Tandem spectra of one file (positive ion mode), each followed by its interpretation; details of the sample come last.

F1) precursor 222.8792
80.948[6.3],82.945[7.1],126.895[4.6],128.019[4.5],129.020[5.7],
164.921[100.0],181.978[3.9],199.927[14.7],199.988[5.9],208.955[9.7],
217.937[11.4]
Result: Reads as inorganic or metal-containing ion. Estimated probability 0.80. Eluted at 0.7 min.

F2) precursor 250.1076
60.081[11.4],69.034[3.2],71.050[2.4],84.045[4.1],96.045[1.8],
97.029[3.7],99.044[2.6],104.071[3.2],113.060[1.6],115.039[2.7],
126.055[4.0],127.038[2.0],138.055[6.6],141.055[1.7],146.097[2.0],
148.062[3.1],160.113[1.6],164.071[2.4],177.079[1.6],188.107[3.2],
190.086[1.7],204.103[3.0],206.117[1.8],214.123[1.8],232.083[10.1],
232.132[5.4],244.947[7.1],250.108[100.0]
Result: Mass differences fit CH2O2 to 204.103. Small ions: 160.113 C11H14N+, 148.062 C6H6N5+, 146.097 C10H12N+, 141.055 C7H9O3+, 138.055 C7H8NO2+, 126.055 C6H8NO2+, 115.039 C5H7O3+, 113.060 C6H9O2+, 104.071 C4H10NO2+, 99.044 C5H7O2+, 97.029 C5H5O2+, 96.045 C5H6NO+, 84.045 C4H6NO+, 71.050 C4H7O+, 69.034 C4H5O+, 60.081 C3H10N+. Commonly read as 84.045 (glutamate or glutamine fragment), though other structures fit. No confident formula. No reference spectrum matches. Eluted at 0.8 min.

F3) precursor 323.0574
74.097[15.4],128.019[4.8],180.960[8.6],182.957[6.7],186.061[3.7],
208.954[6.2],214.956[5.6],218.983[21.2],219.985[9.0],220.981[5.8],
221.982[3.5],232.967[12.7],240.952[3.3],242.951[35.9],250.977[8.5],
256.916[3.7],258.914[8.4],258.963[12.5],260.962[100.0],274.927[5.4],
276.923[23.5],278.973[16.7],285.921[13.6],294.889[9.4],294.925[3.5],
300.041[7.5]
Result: Reads as inorganic or metal-containing ion. Estimated probability 0.80. Eluted at 0.6 min.

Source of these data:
Source given for the study: environmental samples
Instrument: Q Exactive
Study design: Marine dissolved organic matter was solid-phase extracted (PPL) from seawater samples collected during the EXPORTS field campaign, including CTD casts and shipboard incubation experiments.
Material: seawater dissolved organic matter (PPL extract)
Setting: shipboard incubation experiment
Method: LC-MS/MS positive mode, Q Exactive
Project: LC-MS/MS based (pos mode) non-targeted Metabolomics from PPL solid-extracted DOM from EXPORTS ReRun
